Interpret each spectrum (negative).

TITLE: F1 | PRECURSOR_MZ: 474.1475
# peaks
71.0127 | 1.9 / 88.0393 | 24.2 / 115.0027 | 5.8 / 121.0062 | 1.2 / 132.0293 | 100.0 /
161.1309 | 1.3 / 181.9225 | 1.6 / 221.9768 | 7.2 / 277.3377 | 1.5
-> No formula scored well. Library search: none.

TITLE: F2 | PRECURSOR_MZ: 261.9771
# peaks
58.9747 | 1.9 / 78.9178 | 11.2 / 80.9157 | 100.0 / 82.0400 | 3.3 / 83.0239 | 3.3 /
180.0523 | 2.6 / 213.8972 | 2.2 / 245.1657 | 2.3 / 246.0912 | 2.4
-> Likely inorganic or metal-containing ion. Estimated probability 0.65.

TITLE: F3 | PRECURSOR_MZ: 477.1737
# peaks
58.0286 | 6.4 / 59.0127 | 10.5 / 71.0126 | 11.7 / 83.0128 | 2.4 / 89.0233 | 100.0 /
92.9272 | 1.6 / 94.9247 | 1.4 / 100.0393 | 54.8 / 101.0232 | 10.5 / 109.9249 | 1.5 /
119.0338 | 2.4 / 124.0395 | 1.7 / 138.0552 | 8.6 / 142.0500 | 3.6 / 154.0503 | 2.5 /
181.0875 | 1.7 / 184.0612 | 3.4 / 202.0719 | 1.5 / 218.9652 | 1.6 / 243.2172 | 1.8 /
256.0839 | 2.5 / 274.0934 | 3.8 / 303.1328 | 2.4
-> No formula scored well. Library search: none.

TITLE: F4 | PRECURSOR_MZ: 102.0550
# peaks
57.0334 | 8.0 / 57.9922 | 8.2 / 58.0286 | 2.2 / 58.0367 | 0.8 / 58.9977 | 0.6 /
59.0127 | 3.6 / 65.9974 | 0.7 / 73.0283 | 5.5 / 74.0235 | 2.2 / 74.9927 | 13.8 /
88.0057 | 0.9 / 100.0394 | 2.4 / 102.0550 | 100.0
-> Mass differences fit C2H4 to 74.0235, CH3NO to 57.0334. No formula scored well. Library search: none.

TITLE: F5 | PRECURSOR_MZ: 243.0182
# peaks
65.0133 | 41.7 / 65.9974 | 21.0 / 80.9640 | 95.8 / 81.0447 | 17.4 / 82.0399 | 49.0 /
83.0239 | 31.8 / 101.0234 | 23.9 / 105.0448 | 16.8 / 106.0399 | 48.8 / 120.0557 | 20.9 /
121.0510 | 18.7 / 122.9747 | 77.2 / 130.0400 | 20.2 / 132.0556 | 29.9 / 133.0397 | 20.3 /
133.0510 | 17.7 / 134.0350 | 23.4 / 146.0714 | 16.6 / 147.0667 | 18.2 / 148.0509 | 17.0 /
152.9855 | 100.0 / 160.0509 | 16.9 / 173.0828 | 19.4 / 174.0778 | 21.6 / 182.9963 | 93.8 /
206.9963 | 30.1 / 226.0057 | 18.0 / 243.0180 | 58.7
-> Peaks explained: 147.0667 C6H11O4-, 133.0510 C5H9O4-, 121.0510 C4H9O4-. Ion formula probably C6H11O8S-. Much of the strong signal is not assigned to this ion.

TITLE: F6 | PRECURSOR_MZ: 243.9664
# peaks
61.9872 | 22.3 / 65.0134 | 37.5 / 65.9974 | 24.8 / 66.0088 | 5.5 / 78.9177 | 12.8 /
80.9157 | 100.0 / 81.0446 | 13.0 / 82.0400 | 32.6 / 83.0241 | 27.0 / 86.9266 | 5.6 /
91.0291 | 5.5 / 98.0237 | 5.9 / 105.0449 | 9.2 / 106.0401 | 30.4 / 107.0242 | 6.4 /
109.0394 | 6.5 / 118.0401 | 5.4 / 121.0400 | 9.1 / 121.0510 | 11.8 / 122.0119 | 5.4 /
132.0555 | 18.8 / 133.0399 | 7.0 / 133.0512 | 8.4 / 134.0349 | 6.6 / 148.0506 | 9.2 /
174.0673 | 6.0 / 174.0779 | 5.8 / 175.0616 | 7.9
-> No formula scored well. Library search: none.

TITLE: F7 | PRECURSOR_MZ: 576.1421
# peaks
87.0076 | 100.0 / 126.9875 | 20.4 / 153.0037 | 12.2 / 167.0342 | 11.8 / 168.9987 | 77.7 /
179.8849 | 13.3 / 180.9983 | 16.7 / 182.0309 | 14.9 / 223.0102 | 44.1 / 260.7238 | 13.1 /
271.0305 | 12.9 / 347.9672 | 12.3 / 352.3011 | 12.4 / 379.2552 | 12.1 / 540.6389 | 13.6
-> Formula candidates: C27H25F3N3O6S-, score 0.38. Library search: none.

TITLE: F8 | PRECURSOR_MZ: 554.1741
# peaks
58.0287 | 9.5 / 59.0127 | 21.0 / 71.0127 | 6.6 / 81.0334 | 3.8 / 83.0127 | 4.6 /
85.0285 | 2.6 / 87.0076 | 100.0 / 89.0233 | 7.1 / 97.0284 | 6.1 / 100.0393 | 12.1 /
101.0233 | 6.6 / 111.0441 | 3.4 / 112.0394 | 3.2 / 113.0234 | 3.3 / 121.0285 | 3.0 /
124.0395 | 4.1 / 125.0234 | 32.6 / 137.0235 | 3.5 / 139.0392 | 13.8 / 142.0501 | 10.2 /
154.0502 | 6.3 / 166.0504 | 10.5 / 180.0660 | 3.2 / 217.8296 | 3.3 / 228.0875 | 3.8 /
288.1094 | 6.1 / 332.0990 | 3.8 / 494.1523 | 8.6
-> No formula scored well. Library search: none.

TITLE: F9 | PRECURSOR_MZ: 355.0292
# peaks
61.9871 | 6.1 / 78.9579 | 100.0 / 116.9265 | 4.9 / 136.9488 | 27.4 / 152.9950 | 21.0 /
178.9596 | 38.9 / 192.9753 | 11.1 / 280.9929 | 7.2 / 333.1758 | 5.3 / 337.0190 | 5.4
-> Likely inorganic or metal-containing ion. Estimated probability 0.80.

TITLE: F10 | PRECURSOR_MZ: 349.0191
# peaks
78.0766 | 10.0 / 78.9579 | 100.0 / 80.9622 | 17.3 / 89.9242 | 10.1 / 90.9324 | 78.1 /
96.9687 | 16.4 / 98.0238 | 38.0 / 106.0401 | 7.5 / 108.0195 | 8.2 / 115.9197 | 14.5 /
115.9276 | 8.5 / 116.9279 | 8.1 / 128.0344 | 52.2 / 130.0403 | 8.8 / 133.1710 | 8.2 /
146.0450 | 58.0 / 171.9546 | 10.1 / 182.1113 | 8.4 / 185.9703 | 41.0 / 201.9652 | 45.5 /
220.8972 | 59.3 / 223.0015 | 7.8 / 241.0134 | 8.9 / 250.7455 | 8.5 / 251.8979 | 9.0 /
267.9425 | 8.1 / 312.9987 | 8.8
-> Likely inorganic or metal-containing ion. Estimated probability 0.65.

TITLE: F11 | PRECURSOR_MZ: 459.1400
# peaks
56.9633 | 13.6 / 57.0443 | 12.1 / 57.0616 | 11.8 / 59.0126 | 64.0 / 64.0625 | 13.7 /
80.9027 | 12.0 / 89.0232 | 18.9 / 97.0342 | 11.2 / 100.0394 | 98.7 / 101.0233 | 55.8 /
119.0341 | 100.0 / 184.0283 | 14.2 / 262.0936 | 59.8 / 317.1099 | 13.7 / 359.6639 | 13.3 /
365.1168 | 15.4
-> Ion formula probably C16H28ClN2O11-.

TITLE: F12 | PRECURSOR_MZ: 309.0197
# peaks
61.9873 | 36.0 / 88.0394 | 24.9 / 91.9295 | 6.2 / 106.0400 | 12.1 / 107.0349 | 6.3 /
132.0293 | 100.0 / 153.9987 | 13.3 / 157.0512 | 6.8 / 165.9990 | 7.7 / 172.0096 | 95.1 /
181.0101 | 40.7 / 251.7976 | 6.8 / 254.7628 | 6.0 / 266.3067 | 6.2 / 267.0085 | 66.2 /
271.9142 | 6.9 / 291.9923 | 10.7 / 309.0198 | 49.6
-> By mass alone: 107.0349 C3H7O4-. No formula scored well. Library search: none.

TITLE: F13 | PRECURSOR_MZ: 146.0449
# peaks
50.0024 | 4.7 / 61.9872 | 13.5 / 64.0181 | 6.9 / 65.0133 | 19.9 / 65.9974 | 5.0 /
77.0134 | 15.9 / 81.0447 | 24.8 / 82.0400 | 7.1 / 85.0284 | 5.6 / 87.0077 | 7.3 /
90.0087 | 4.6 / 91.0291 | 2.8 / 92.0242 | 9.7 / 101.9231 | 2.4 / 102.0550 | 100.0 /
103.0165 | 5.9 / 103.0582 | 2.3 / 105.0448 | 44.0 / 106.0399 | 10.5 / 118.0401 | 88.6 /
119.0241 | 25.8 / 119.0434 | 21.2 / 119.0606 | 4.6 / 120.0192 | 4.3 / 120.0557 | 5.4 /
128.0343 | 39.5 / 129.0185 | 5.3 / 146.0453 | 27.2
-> Mass differences fit H2O to 128.0343, CO2 to 102.0550. No formula scored well. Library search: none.

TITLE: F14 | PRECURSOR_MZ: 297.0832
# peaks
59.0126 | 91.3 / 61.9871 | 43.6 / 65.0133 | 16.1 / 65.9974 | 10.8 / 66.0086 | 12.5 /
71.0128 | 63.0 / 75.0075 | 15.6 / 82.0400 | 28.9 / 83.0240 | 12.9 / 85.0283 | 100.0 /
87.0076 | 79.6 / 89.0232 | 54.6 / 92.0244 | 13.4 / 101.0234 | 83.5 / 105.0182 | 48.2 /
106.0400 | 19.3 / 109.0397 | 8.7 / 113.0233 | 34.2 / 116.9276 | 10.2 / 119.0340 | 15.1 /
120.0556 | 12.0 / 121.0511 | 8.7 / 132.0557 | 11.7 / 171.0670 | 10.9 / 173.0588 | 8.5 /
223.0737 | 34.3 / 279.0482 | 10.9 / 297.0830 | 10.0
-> By mass alone: 121.0511 C4H9O4-. No formula scored well. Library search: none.

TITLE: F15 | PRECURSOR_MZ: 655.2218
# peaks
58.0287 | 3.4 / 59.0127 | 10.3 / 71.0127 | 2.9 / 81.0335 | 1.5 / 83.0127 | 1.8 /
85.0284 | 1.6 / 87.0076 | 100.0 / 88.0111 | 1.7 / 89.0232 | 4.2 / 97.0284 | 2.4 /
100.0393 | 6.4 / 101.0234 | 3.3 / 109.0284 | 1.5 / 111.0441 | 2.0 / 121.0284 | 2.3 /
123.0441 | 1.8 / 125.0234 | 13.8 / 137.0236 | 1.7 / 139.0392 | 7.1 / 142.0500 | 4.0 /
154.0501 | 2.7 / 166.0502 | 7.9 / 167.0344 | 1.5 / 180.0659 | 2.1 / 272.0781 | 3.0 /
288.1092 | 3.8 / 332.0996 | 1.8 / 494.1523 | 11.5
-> No formula scored well. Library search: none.

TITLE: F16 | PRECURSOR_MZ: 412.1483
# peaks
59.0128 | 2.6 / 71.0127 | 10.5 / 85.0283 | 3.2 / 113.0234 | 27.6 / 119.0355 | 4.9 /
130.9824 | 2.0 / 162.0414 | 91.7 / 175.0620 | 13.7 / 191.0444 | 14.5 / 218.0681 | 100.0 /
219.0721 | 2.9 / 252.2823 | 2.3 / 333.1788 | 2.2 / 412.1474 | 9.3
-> Formula candidates: C14H27N3O9P-, score 0.09. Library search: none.

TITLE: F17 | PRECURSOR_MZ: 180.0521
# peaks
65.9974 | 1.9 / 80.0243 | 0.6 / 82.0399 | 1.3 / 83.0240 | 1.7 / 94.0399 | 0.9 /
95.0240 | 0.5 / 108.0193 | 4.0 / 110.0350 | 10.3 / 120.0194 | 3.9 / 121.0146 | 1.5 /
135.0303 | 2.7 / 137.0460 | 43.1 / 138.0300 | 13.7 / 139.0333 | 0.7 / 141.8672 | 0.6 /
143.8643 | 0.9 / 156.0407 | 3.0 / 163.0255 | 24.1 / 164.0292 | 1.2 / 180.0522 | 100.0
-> Mass differences fit NH3 to 163.0255, HNCO to 137.0460. No formula scored well. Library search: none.

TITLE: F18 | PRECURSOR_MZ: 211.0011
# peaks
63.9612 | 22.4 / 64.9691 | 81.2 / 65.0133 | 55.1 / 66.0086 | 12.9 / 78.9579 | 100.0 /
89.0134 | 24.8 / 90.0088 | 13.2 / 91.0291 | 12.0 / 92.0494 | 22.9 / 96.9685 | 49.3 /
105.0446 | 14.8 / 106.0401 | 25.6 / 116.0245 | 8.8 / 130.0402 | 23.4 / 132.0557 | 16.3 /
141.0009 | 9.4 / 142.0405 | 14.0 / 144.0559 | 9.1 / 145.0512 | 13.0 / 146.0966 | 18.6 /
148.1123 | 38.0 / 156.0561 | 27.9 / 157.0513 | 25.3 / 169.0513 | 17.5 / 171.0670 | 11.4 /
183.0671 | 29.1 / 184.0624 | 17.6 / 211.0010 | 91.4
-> Mass differences fit C5H8O4 to 78.9579. Ion formula probably C5H8O7P-. This spectrum alone may not be enough to confirm it. Much of the strong signal is not assigned to this ion.

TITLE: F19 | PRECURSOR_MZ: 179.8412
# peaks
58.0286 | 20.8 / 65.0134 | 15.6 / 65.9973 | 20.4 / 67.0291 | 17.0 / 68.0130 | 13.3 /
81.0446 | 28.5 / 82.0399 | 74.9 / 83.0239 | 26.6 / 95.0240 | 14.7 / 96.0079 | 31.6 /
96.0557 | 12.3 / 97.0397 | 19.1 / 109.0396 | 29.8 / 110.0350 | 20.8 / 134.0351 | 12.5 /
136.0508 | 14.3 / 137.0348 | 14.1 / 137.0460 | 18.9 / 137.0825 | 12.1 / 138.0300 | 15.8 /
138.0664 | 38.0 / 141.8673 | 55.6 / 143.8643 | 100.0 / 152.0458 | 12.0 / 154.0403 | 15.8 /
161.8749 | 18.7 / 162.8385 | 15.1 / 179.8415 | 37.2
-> Mass differences fit HCl to 143.8643. No formula scored well. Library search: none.
